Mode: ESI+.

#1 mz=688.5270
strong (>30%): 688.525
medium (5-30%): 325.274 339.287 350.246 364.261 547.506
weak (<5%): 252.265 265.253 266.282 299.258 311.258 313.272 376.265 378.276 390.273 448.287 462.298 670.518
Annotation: Ion formula C38H75NO7P+; adduct and structure open. Likely class: Glycerophospholipids. (p = 1.00). tR 409 s.
Annotated peaks: 265.253: C18H33O+; 299.258: C18H35O3+; 311.258: C19H35O3+; 313.272: C19H37O3+; 325.274: C20H37O3+; 376.265: C26H34NO+; 378.276: C19H41NO4P+; 462.298: C23H45NO6P+; 547.506: C36H67O3+; 670.518: C38H73NO6P+ (H2O lost); 688.525: precursor

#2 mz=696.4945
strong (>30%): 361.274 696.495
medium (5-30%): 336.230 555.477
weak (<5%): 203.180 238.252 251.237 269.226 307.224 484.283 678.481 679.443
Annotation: A weak lead: PE O-34:5, C39H70NO7P, [M+H]+. (p = 0.54). tR 361 s.
Annotated peaks: 203.180: C15H23+; 238.252: C16H32N+; 251.237: C17H31O+; 361.274: C23H37O3+; 484.283: C25H43NO6P+; 555.477: C37H63O3+; 678.481: C39H69NO6P+ (H2O lost); 696.495: precursor

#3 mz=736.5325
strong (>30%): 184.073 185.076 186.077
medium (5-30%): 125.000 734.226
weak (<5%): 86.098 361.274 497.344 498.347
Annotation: C42H75NO7P+; most likely C42H74NO7P as [M+H]+. No structure assigned. tR 386 s.

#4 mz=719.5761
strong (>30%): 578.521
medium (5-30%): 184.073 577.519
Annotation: Likely the lipid PC O-32:1 (C40H80NO7P, [M+H]+). What was isolated is the M+1 isotope of that ion. (p = 0.85). tR 409 s.

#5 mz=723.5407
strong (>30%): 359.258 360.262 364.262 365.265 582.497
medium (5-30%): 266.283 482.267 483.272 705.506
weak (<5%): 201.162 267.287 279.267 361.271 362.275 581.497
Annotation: Candidate ion formulas, none certain: C39H77N2NaO6P+ 0.12. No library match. tR 376 s.

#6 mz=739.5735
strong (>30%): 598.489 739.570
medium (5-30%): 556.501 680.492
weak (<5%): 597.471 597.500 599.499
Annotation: Best ion formula, uncertain: C40H81N2NaO6P+. tR 366 s.

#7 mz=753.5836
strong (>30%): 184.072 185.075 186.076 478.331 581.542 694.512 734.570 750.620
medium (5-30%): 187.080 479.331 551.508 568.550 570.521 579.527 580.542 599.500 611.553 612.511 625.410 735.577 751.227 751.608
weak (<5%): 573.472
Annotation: Best ion formula, uncertain: C41H83N2NaO6P+. Likely class: Sphingolipids. A better scan would help confirm this. (p = 0.79). tR 387 s.
Annotated peaks: 478.331: C24H49NO6P+; 694.512: C38H74NNaO6P+ (C3H9N lost); 735.577: C41H81N2NaO5P+ (H2O lost)

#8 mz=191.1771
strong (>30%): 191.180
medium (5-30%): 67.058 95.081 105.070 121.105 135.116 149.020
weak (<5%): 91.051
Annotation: By mass alone: 135.116 C10H15+. Formula: undetermined. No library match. tR 401 s.

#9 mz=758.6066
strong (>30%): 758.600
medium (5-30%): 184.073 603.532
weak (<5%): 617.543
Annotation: C43H85NO7P+; most likely C43H84NO7P as [M+H]+. No structure assigned. Likely class: Glycerophospholipids. (p = 0.78). tR 410 s.
Annotated peaks: 184.073: C5H15NO4P+; 603.532: C39H71O4+; 758.600: precursor

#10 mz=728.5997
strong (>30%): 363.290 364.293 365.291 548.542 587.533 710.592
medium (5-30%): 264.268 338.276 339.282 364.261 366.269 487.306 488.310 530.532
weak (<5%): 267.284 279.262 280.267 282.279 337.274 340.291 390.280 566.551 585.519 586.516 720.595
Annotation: Ion formula C42H82NO8+; adduct and structure open. Likely class: Sphingolipids. (p = 0.92). tR 410 s.
Annotated peaks: 264.268: C18H34N+; 337.274: C21H37O3+; 363.290: C23H39O3+; 365.291: C19H41O6+; 530.532: C36H68NO+; 548.542: C36H70NO2+; 710.592: C42H80NO7+ (H2O lost)

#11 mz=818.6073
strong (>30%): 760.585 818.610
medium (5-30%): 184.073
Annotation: Best ion formula, uncertain: C48H85NO7P+. A better scan would help confirm this. tR 393 s.

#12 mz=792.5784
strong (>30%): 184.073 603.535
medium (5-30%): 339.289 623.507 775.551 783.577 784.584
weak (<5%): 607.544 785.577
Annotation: Best ion formula, uncertain: C42H83NO10P+. A better scan would help confirm this. (p = 0.71). tR 367 s.
Annotated peaks: 184.073: C5H15NO4P+; 339.289: C21H39O3+; 603.535: C39H71O4+; 775.551: C42H80O10P+ (NH3 lost)

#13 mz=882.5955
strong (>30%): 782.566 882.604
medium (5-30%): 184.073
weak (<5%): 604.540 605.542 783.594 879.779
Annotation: Best ion formula, uncertain: C52H85NO8P+. A better scan would help confirm this. (p = 0.52). tR 368 s.
Annotated peaks: 184.073: C5H15NO4P+; 604.540: C35H75NO4P+; 882.604: precursor

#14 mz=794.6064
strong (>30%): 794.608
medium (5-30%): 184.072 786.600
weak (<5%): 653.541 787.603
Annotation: Best ion formula, uncertain: C46H85NO7P+. Likely class: Glycerophospholipids. A better scan would help confirm this. (p = 0.89). tR 400 s.
Annotated peaks: 184.072: C5H15NO4P+; 794.608: precursor

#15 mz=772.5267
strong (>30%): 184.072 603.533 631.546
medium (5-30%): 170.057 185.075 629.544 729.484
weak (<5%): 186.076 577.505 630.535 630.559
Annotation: C43H76NNaO7P+; most likely C43H76NO7P as [M+Na]+. No structure assigned. A better scan would help confirm this. (p = 0.73). tR 404 s.
Annotated peaks: 729.484: C41H71NaO7P+ (C2H5N lost)

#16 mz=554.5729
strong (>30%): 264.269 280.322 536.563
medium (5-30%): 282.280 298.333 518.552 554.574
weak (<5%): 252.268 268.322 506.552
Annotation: Mass differences fit H2O to 536.563, 2 H2O to 518.552. Formula: undetermined. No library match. tR 409 s.

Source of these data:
Organism or sample type: Mus musculus
Study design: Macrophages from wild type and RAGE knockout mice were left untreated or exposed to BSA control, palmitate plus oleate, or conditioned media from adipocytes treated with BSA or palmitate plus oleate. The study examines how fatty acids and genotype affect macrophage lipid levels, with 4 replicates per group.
Sample: treatment: palmitate + oleate; genotype: wild type; method: QTOF positive mode; material: macrophages
Study: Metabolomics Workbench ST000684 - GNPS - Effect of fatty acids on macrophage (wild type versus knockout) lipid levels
Keywords: Metabolomics Workbench, ST000684, MS analysis
Accession: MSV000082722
